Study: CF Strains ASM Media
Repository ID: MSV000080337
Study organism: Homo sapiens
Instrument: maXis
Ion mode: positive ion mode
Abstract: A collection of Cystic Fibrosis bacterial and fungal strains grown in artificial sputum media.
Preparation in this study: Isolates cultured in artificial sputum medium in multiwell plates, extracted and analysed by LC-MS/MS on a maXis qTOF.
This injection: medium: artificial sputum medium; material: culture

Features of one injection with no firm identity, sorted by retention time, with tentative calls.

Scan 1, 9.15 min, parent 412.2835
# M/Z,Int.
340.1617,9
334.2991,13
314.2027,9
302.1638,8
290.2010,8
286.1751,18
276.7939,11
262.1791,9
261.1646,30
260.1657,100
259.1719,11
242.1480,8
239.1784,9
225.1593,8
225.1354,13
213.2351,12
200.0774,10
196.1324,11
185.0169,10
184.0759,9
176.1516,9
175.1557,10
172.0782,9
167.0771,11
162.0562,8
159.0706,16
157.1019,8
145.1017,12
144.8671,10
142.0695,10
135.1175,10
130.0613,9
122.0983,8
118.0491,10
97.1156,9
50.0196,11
Ion formula probably C26H38NO3+. A better scan would help confirm this. Some main peaks are unassigned, so the spectrum may be mixed.

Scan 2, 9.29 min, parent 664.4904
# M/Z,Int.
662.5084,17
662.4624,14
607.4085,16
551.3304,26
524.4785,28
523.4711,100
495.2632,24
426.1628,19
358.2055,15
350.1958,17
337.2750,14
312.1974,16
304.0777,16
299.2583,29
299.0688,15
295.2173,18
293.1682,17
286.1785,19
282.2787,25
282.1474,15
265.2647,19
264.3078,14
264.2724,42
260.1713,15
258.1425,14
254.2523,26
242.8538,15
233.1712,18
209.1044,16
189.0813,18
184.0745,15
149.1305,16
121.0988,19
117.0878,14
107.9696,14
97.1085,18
Ion formula probably C35H71NO8P+.

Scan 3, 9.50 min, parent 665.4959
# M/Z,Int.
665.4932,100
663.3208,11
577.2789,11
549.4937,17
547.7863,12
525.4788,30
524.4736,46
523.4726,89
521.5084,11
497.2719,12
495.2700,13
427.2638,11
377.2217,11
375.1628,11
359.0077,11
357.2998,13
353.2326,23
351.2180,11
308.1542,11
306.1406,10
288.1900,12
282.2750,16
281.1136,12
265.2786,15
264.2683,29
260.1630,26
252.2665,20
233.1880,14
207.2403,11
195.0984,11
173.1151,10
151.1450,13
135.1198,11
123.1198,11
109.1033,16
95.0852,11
Ion formula probably C37H70NaO8+. This spectrum alone may not be enough to confirm it.
